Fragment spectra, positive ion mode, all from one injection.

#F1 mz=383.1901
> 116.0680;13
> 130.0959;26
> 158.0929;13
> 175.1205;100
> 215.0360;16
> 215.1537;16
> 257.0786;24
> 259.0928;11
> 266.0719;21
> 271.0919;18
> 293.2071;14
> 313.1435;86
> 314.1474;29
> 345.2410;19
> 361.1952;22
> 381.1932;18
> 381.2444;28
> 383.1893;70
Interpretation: Not annotated. It comes off at 454 s.

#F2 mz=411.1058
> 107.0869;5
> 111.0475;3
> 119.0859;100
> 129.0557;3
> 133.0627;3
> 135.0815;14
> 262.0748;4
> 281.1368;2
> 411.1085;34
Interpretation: Best ion formula, uncertain: C20H20NaO8+. (p = 0.66). It comes off at 360 s.
Fragment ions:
- 119.0859 = C9H11+
- 411.1085 = precursor

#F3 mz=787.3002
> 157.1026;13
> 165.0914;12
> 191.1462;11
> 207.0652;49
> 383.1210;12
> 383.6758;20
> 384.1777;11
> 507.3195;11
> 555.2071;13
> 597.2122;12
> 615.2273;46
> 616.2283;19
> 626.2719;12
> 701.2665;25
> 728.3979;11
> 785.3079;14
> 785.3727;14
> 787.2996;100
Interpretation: Low-mass fragments fit 165.0914 C10H13O2+. It comes off at 232 s.

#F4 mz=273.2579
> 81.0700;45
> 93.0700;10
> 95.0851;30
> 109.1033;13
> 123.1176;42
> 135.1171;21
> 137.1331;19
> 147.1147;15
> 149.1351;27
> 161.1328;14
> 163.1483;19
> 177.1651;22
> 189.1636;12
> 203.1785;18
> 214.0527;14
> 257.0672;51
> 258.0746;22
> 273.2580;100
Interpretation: Ion formula C20H33+; adduct and structure open. It comes off at 310 s.

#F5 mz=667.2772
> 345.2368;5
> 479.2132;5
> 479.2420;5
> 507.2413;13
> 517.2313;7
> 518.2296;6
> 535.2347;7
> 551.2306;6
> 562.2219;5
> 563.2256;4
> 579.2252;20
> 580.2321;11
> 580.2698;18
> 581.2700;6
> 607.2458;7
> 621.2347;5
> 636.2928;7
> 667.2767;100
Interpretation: Losses from the precursor: C2H6O to 621.2347, C5H8O4 to 535.2347. It comes off at 562 s.

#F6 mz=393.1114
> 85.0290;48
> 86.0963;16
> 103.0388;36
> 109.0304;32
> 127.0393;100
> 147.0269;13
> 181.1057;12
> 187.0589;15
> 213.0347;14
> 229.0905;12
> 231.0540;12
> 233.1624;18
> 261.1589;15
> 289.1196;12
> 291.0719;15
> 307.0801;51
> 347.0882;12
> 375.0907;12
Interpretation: Low-mass fragments fit 127.0393 C6H7O3+, 103.0388 C4H7O3+, 86.0963 C5H12N+. It comes off at 182 s.

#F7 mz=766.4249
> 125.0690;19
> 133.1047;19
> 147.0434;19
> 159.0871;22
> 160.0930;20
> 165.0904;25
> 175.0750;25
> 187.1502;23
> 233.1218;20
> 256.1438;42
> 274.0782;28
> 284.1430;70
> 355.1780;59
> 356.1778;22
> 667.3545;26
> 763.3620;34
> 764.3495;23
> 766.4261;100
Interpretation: Likely formula C38H55N9O8 ([M+H]+, ion C38H56N9O8+). Class: Carboxylic acids and derivatives. This scan alone may not settle the call. (p = 0.84). It comes off at 258 s.
Fragment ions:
- 147.0434 = C9H7O2+
- 159.0871 = C5H11N4O2+
- 165.0904 = C10H13O2+
- 175.0750 = C11H11O2+
- 256.1438 = C15H18N3O+
- 274.0782 = C8H12N5O6+
- 667.3545 = C33H47N8O7+ (C5H9NO lost)
- 766.4261 = precursor

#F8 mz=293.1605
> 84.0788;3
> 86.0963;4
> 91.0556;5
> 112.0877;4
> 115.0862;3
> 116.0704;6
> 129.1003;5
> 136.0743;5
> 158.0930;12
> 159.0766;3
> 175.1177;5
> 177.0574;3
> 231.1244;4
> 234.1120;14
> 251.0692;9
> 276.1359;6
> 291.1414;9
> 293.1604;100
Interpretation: Likely formula C14H20N4O3 ([M+H]+, ion C14H21N4O3+). It comes off at 87 s.

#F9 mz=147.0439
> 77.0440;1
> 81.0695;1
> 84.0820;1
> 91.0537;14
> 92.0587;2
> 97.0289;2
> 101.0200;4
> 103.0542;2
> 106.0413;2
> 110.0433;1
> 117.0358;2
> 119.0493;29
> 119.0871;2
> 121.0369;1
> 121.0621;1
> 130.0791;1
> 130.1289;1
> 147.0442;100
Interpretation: Ion formula C9H7O2+; adduct and structure open. This scan alone may not settle the call. (p = 0.98). It comes off at 91 s.
Fragment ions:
- 91.0537 = C7H7+ (C2O2 lost)
- 97.0289 = C5H5O2+ (C4H2 lost)
- 103.0542 = C8H7+ (CO2 lost)
- 119.0493 = C8H7O+ (CO lost)
- 147.0442 = precursor

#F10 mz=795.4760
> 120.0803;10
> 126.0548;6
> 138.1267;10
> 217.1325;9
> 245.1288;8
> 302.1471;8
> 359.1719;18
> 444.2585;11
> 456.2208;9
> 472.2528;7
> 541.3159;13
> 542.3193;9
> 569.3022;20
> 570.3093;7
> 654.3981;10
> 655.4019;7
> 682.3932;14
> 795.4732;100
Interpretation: Likely CC(C)CC1N=C(O)C(CC(C)C)N=C(O)C(CC(C)C)N=C(O)CN=C(O)CN=C(O)C(Cc2ccccc2)N=C(O)C2CCCN2C(=O)C2CCCN2C1=O or a close isomer (C41H62N8O8, [M+H]+). Class: Carboxylic acids and derivatives. (p = 0.85). It comes off at 348 s.
Fragment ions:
- 120.0803 = C8H10N+
- 126.0548 = C6H8NO2+
- 245.1288 = C14H17N2O2+
- 302.1471 = C13H22N2O6+•
- 444.2585 = C22H38NO8+
- 456.2208 = C18H30N7O7+
- 542.3193 = C25H44N5O8+
- 569.3022 = C24H41N8O8+
- 570.3093 = C35H42N2O5+•
- 682.3932 = C35H52N7O7+ (C6H11NO lost)
- 795.4732 = precursor

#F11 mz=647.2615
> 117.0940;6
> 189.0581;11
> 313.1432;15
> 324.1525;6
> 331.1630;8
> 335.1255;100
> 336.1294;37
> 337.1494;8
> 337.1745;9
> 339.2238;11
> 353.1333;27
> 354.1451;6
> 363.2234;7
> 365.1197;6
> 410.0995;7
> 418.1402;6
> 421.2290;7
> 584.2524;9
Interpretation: Ion formula C38H40NaO8+; adduct and structure open. This scan alone may not settle the call. (p = 0.95). It comes off at 420 s.
Fragment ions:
- 313.1432 = C19H21O4+
- 335.1255 = C19H20NaO4+
- 353.1333 = C28H17+
- 365.1197 = C16H22NaO8+

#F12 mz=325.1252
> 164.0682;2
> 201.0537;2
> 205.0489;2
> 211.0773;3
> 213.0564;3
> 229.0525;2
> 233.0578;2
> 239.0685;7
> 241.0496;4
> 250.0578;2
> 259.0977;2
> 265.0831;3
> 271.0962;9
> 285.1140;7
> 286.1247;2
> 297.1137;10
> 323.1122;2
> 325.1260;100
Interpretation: Unknown. It comes off at 209 s.

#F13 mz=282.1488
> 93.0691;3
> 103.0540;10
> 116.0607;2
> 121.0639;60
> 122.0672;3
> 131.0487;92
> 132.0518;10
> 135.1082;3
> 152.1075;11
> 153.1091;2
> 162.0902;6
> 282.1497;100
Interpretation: Likely formula C18H19NO2 ([M+H]+, ion C18H20NO2+). This scan alone may not settle the call. (p = 0.77). It comes off at 269 s.
Fragment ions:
- 103.0540 = C8H7+ (C10H13NO2 lost)
- 121.0639 = C8H9O+ (C10H11NO lost)
- 131.0487 = C9H7O+ (C9H13NO lost)
- 152.1075 = C9H14NO+ (C9H6O lost)
- 282.1497 = precursor

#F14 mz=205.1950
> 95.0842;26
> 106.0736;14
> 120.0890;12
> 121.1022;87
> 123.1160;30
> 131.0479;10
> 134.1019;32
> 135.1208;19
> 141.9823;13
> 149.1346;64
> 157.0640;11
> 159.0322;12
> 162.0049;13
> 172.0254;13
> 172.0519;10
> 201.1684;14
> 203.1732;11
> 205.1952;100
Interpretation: Ion formula C15H25+; adduct and structure open. It comes off at 467 s.

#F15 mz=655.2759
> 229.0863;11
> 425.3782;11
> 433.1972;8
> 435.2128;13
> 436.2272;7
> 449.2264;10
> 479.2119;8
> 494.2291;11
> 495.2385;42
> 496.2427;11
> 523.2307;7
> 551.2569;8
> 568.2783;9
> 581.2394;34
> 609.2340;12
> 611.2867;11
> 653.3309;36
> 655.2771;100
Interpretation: Best ion formula, uncertain: C36H39N4O8+. (p = 0.59). It comes off at 606 s.
Fragment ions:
- 229.0863 = C14H13O3+
- 433.1972 = C22H29N2O7+
- 435.2128 = C22H31N2O7+
- 436.2272 = C30H30NO2+
- 494.2291 = C27H32N3O6+ (C9H7NO2 lost)
- 581.2394 = C33H33N4O6+ (C3H6O2 lost)
- 609.2340 = C34H33N4O7+ (C2H6O lost)
- 611.2867 = C35H39N4O6+ (CO2 lost)
- 655.2771 = precursor

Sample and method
Species: Citrus sinensis
MS platform: maXis 4G
Preparation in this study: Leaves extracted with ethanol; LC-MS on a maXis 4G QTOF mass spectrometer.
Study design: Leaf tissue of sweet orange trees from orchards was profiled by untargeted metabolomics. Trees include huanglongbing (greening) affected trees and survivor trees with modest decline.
Sample metadata: method: maXis 4G LC-MS; material: leaf; extract: ethanol
Study: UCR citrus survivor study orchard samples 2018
